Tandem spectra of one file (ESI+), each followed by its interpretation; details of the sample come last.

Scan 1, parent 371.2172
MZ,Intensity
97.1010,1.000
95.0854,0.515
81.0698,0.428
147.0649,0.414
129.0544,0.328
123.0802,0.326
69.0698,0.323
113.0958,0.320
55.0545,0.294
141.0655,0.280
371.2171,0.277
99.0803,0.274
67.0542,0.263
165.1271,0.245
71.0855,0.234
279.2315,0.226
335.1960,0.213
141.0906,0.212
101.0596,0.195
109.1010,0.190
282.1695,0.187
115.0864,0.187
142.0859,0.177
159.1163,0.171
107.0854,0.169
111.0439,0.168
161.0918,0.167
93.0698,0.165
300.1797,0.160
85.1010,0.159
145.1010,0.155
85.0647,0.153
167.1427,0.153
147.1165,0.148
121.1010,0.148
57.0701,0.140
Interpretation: Best ion formula, uncertain: C21H32NaO4+. This scan alone may not settle the call. Retention time: 319 s.
Peak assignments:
- 371.2171: precursor
- 279.2315: C18H31O2+ loss of C3HNaO2
- 167.1427: C11H19O+
- 165.1271: C11H17O+
- 159.1163: C12H15+
- 147.1165: C11H15+
- 147.0649: C6H11O4+
- 145.1010: C11H13+
- 141.0906: C8H13O2+
- 129.0544: C6H9O3+
- 123.0802: C8H11O+
- 121.1010: C9H13+
- 113.0958: C7H13O+
- 111.0439: C6H7O2+
- 109.1010: C8H13+
- 107.0854: C8H11+
- 101.0596: C5H9O2+
- 99.0803: C6H11O+
- 97.1010: C7H13+
- 95.0854: C7H11+
- 93.0698: C7H9+
- 85.1010: C6H13+
- 85.0647: C5H9O+
- 81.0698: C6H9+
- 71.0855: C5H11+
- 69.0698: C5H9+
- 67.0542: C5H7+
- 57.0701: C4H9+
- 55.0545: C4H7+

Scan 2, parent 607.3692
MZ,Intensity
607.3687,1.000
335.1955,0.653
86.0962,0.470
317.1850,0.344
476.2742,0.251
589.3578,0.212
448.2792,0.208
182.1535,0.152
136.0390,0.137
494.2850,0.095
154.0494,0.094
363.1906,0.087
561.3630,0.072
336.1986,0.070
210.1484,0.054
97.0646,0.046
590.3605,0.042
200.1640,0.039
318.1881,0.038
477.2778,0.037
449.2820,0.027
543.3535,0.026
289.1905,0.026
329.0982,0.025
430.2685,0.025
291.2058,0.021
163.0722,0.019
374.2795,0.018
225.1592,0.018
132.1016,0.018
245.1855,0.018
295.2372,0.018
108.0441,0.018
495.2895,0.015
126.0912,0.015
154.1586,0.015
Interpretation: C31H51N4O8+; most likely C31H50N4O8 as [M+H]+. No structure assigned. Retention time: 303 s.
Peak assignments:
- 607.3687: precursor
- 589.3578: C31H49N4O7+ loss of H2O
- 561.3630: C30H49N4O6+ loss of CH2O2
- 543.3535: C30H47N4O5+ loss of CH2O2 + H2O
- 494.2850: C25H40N3O7+ loss of C6H11NO
- 476.2742: C25H38N3O6+ loss of C6H13NO2
- 448.2792: C24H38N3O5+ loss of C7H13NO3
- 363.1906: C19H27N2O5+
- 335.1955: C18H27N2O4+
- 317.1850: C18H25N2O3+
- 210.1484: C12H20NO2+
- 200.1640: C11H22NO2+
- 182.1535: C11H20NO+
- 154.0494: C7H8NO3+
- 136.0390: C7H6NO2+
- 97.0646: C6H9O+
- 86.0962: C5H12N+

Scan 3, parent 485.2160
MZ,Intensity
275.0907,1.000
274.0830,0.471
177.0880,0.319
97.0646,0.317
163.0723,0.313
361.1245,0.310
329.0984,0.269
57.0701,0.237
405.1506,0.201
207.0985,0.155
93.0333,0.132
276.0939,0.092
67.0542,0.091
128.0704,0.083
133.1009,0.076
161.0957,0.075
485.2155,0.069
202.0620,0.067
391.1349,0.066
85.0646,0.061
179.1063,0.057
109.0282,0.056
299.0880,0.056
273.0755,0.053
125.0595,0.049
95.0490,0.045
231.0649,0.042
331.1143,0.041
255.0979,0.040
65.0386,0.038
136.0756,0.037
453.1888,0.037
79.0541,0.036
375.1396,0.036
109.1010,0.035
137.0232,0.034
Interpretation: C27H33O8+; most likely C27H32O8 as [M+H]+. No structure assigned. This scan alone may not settle the call. Retention time: 303 s.
Peak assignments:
- 485.2155: precursor
- 275.0907: C15H15O5+
- 274.0830: C15H14O5+•
- 273.0755: C15H13O5+
- 231.0649: C13H11O4+
- 179.1063: C11H15O2+
- 161.0957: C11H13O+
- 133.1009: C10H13+
- 125.0595: C7H9O2+
- 109.0282: C6H5O2+
- 97.0646: C6H9O+
- 95.0490: C6H7O+
- 93.0333: C6H5O+
- 85.0646: C5H9O+
- 67.0542: C5H7+
- 57.0701: C4H9+

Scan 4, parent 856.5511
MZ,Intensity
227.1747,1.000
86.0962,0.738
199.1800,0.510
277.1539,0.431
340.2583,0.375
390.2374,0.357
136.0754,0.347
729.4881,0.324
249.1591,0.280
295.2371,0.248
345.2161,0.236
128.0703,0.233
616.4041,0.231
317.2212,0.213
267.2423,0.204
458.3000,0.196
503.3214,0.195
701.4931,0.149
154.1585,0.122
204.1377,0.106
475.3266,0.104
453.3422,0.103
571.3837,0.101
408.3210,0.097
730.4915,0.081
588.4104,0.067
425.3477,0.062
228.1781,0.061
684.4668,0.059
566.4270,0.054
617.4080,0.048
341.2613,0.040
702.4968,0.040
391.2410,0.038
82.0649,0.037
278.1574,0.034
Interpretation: Low-mass fragments fit 154.1585 C10H20N+, 136.0754 C8H10NO+, 128.0703 C6H10NO2+, 86.0962 C5H12N+. Often a marker: 136.0754 (tyrosine immonium), 86.0962 (leucine or isoleucine immonium); isomers are possible. Formula: undetermined. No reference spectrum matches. Retention time: 337 s.

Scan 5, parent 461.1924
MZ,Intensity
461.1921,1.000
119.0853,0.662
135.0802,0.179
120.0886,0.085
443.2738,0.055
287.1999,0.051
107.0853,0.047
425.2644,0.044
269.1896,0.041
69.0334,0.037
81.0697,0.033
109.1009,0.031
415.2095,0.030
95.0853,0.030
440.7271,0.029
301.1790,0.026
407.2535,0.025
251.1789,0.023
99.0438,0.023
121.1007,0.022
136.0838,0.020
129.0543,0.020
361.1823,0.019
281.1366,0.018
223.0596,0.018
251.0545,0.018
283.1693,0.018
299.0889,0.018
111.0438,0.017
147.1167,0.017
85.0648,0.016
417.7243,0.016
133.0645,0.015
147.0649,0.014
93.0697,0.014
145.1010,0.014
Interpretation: C26H30NaO6+; most likely C26H30O6 as [M+Na]+. No structure assigned. This ion alone may not settle the call. Retention time: 331 s.
Peak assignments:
- 461.1921: precursor
- 287.1999: C19H27O2+ loss of C7H3NaO4
- 269.1896: C19H25O+ loss of C7H5NaO5
- 135.0802: C9H11O+
- 119.0853: C9H11+
- 109.1009: C8H13+
- 107.0853: C8H11+
- 95.0853: C7H11+
- 81.0697: C6H9+
- 69.0334: C4H5O+

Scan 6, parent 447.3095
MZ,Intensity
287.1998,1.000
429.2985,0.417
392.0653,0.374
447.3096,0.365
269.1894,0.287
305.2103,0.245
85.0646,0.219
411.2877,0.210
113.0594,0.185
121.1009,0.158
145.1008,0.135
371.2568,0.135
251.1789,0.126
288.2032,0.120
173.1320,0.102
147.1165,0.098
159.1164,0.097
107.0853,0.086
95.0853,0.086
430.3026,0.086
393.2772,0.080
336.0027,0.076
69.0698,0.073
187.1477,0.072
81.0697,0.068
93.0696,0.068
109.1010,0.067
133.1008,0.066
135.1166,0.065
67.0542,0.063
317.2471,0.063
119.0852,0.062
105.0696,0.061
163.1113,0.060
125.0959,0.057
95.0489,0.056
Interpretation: C27H43O5+; most likely C27H42O5 as [M+H]+. No structure assigned. Retention time: 336 s.
Peak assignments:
- 447.3096: precursor
- 429.2985: C27H41O4+ loss of H2O
- 411.2877: C27H39O3+ loss of 2 H2O
- 393.2772: C27H37O2+ loss of 3 H2O
- 371.2568: C24H35O3+ loss of C3H8O2
- 317.2471: C21H33O2+ loss of C6H10O3
- 305.2103: C19H29O3+ loss of C8H14O2
- 287.1998: C19H27O2+ loss of C8H16O3
- 269.1894: C19H25O+ loss of C8H18O4
- 187.1477: C14H19+
- 173.1320: C13H17+
- 163.1113: C11H15O+
- 159.1164: C12H15+
- 147.1165: C11H15+
- 145.1008: C11H13+
- 135.1166: C10H15+
- 133.1008: C10H13+
- 125.0959: C8H13O+
- 121.1009: C9H13+
- 119.0852: C9H11+
- 113.0594: C6H9O2+
- 109.1010: C8H13+
- 107.0853: C8H11+
- 105.0696: C8H9+
- 95.0853: C7H11+
- 95.0489: C6H7O+
- 93.0696: C7H9+
- 85.0646: C5H9O+
- 81.0697: C6H9+
- 69.0698: C5H9+
- 67.0542: C5H7+

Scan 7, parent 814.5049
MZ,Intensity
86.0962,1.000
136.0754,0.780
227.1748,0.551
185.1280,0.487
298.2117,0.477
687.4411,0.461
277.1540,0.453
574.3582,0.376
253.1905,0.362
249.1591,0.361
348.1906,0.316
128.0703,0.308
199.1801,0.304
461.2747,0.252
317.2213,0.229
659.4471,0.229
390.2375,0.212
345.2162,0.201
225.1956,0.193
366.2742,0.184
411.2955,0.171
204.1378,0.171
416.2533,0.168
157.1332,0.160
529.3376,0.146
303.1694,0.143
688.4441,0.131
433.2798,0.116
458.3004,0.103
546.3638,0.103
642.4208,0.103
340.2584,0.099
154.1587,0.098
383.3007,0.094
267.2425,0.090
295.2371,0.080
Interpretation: Low-mass fragments fit 157.1332 C8H17N2O+, 154.1587 C10H20N+, 136.0754 C8H10NO+, 128.0703 C6H10NO2+, 86.0962 C5H12N+. Often a marker: 136.0754 (tyrosine immonium), 86.0962 (leucine or isoleucine immonium); isomers are possible. Formula: undetermined. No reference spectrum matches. Retention time: 315 s.

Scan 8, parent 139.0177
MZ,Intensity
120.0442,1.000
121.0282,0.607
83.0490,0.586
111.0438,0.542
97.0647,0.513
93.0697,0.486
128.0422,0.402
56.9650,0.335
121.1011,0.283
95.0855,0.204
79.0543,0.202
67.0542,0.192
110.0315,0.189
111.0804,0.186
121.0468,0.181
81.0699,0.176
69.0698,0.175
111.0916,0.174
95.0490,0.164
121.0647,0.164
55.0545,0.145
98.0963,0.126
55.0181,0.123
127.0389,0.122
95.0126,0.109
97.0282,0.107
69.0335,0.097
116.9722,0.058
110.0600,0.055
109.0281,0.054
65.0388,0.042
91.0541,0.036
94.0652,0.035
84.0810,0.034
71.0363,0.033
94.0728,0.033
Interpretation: Reads as calcium adduct ion (CaC4H7N2O+). This scan alone may not settle the call. Retention time: 343 s.

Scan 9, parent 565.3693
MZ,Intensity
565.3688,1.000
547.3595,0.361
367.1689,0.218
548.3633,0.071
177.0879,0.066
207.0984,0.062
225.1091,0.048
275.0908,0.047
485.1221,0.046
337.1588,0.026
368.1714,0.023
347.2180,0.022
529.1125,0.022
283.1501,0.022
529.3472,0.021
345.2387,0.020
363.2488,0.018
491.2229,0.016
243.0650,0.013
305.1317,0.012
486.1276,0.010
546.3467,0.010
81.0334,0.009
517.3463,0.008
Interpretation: C30H54NaO8+; most likely C30H54O8 as [M+Na]+. No structure assigned. This scan alone may not settle the call. Retention time: 313 s.
Peak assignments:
- 565.3688: precursor
- 547.3595: C30H52NaO7+ loss of H2O
- 363.2488: C20H36NaO4+
- 347.2180: C19H32NaO4+
- 345.2387: C20H34NaO3+
- 283.1501: C13H24NaO5+
- 225.1091: C10H18NaO4+
- 207.0984: C10H16NaO3+
- 177.0879: C9H14NaO2+

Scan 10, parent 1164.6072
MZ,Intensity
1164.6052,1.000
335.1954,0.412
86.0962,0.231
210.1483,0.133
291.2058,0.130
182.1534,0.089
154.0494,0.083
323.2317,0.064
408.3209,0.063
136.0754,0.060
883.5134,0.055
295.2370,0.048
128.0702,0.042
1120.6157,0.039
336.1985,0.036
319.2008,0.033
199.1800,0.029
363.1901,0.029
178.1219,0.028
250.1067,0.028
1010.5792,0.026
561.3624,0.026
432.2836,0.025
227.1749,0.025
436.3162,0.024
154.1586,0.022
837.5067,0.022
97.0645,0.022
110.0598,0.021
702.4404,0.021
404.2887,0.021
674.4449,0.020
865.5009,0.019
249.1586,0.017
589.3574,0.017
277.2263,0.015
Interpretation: Low-mass fragments fit 154.1586 C10H20N+, 154.0494 C7H8NO3+, 136.0754 C8H10NO+, 128.0702 C6H10NO2+, 110.0598 C6H8NO+, 97.0645 C6H9O+, 86.0962 C5H12N+. Often a marker: 86.0962 (leucine or isoleucine immonium); isomers are possible. Formula: undetermined. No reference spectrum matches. Retention time: 330 s.

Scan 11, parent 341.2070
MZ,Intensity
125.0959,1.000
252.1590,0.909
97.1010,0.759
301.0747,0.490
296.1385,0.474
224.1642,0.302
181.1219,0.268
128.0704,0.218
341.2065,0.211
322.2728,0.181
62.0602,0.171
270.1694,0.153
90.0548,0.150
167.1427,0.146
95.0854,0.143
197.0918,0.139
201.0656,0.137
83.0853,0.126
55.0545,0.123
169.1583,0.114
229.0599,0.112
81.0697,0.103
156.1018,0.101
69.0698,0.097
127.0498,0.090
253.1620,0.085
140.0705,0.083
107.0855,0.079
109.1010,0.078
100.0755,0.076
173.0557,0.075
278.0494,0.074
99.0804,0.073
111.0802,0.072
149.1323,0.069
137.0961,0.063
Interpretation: Best ion formula, uncertain: C17H29N2O5+. Retention time: 300 s.
Peak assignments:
- 341.2065: precursor
- 270.1694: C14H24NO4+ loss of C3H5NO
- 252.1590: C14H22NO3+ loss of C3H7NO2
- 224.1642: C13H22NO2+ loss of C4H7NO3
- 197.0918: C9H13N2O3+ loss of C8H16O2
- 181.1219: C11H17O2+ loss of C6H12N2O3
- 173.0557: C6H9N2O4+ loss of C11H20O
- 169.1583: C11H21O+ loss of C6H8N2O4
- 167.1427: C11H19O+ loss of C6H10N2O4
- 156.1018: C8H14NO2+ loss of C9H15NO3
- 149.1323: C11H17+ loss of C6H12N2O5
- 140.0705: C7H10NO2+
- 137.0961: C9H13O+
- 128.0704: C6H10NO2+
- 127.0498: C5H7N2O2+
- 125.0959: C8H13O+
- 111.0802: C7H11O+
- 109.1010: C8H13+
- 107.0855: C8H11+
- 100.0755: C5H10NO+
- 99.0804: C6H11O+
- 97.1010: C7H13+
- 95.0854: C7H11+
- 90.0548: C3H8NO2+
- 83.0853: C6H11+
- 81.0697: C6H9+
- 69.0698: C5H9+
- 62.0602: C2H8NO+
- 55.0545: C4H7+

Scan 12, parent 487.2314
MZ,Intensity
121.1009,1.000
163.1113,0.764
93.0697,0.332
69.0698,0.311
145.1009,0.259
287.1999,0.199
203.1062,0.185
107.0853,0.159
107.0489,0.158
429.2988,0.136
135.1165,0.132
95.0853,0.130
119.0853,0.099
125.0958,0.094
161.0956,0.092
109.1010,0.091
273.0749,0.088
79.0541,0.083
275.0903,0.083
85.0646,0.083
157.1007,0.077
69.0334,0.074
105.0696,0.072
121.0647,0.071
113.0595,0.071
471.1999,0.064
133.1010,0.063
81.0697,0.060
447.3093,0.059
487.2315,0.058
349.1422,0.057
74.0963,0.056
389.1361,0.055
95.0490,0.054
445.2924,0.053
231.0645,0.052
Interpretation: C27H35O8+; most likely C27H34O8 as [M+H]+. No structure assigned. Retention time: 331 s.
Peak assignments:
- 487.2315: precursor
- 471.1999: C26H31O8+ loss of CH4
- 389.1361: C24H21O5+ loss of C3H14O3
- 287.1999: C19H27O2+
- 275.0903: C15H15O5+
- 273.0749: C15H13O5+
- 231.0645: C13H11O4+
- 203.1062: C13H15O2+
- 163.1113: C11H15O+
- 161.0956: C11H13O+
- 157.1007: C12H13+
- 145.1009: C11H13+
- 135.1165: C10H15+
- 133.1010: C10H13+
- 125.0958: C8H13O+
- 121.1009: C9H13+
- 121.0647: C8H9O+
- 119.0853: C9H11+
- 113.0595: C6H9O2+
- 109.1010: C8H13+
- 107.0853: C8H11+
- 107.0489: C7H7O+
- 105.0696: C8H9+
- 95.0853: C7H11+
- 95.0490: C6H7O+
- 93.0697: C7H9+
- 85.0646: C5H9O+
- 81.0697: C6H9+
- 79.0541: C6H7+
- 69.0698: C5H9+
- 69.0334: C4H5O+

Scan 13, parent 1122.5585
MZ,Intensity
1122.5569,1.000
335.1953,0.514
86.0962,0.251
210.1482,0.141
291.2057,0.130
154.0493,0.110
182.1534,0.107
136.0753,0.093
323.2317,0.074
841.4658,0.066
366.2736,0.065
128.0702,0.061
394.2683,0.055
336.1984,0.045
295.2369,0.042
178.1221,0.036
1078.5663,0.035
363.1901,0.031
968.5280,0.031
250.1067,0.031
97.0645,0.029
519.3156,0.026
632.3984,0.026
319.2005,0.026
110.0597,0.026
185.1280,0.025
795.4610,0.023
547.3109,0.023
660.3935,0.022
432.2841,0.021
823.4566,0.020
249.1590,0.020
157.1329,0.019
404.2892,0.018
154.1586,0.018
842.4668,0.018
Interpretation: Low-mass fragments fit 154.0493 C7H8NO3+, 136.0753 C8H10NO+, 128.0702 C6H10NO2+, 110.0597 C6H8NO+, 97.0645 C6H9O+, 86.0962 C5H12N+. Often a marker: 136.0753 (tyrosine immonium), 86.0962 (leucine or isoleucine immonium); isomers are possible. Formula: undetermined. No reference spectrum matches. Retention time: 307 s.

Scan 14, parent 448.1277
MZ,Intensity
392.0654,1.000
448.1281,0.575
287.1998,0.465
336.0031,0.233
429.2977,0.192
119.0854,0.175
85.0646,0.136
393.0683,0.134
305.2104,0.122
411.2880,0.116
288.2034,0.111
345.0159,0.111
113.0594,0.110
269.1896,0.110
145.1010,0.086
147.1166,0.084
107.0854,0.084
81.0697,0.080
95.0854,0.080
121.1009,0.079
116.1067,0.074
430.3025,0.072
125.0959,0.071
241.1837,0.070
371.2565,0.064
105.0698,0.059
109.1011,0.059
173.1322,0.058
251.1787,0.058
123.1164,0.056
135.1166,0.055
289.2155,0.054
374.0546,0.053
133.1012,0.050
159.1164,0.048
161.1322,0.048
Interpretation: Losses from the precursor: C4H8 to 392.0654. Low-mass fragments fit 173.1322 C13H17+, 147.1166 C11H15+, 145.1010 C11H13+, 135.1166 C10H15+, 125.0959 C8H13O+, 123.1164 C9H15+, 121.1009 C9H13+, 119.0854 C9H11+, 116.1067 C6H14NO+, 113.0594 C6H9O2+, 109.1011 C8H13+, 107.0854 C8H11+, 105.0698 C8H9+, 95.0854 C7H11+, 85.0646 C5H9O+, 81.0697 C6H9+. Formula: undetermined. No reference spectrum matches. Retention time: 322 s.

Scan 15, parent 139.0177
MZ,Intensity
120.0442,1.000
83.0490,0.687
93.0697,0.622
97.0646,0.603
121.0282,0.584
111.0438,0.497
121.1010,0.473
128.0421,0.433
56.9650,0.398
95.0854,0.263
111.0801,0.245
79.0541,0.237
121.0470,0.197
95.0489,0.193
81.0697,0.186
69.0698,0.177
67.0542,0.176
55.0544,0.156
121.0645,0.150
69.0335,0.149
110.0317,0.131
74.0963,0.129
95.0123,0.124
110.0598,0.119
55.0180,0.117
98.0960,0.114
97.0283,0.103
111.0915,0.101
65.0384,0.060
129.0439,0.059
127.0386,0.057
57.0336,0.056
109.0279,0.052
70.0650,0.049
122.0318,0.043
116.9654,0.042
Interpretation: Reads as calcium adduct ion (CaC4H7N2O+). This scan alone may not settle the call. Retention time: 326 s.

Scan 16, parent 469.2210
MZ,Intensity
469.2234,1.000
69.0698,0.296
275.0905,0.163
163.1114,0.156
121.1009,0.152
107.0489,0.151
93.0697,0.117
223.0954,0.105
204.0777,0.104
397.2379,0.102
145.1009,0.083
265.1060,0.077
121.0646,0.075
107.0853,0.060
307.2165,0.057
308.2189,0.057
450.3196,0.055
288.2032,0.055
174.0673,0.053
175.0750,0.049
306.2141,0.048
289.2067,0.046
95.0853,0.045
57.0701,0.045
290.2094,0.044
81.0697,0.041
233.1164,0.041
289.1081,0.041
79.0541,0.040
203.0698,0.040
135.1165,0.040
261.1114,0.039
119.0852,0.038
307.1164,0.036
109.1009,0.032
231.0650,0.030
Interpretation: C27H33O7+; most likely C27H32O7 as [M+H]+. No structure assigned. Retention time: 330 s.
Peak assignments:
- 469.2234: precursor
- 397.2379: C25H33O4+ loss of C2O3
- 307.1164: C16H19O6+ loss of C11H14O
- 275.0905: C15H15O5+ loss of C12H18O2
- 265.1060: C14H17O5+
- 261.1114: C15H17O4+
- 233.1164: C14H17O3+
- 231.0650: C13H11O4+
- 223.0954: C12H15O4+
- 204.0777: C12H12O3+•
- 203.0698: C12H11O3+
- 175.0750: C11H11O2+
- 174.0673: C11H10O2+•
- 163.1114: C11H15O+
- 145.1009: C11H13+
- 135.1165: C10H15+
- 121.1009: C9H13+
- 121.0646: C8H9O+
- 119.0852: C9H11+
- 109.1009: C8H13+
- 107.0853: C8H11+
- 107.0489: C7H7O+
- 95.0853: C7H11+
- 93.0697: C7H9+
- 81.0697: C6H9+
- 79.0541: C6H7+
- 69.0698: C5H9+
- 57.0701: C4H9+

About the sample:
Source: Alternaria
Instrument: Q Exactive
Study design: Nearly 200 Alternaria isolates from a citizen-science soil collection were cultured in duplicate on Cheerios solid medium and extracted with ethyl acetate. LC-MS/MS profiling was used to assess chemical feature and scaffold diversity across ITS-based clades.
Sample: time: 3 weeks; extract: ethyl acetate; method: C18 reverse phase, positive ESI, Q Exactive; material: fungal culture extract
Project: Chemical and Genetic Fungal Diversity
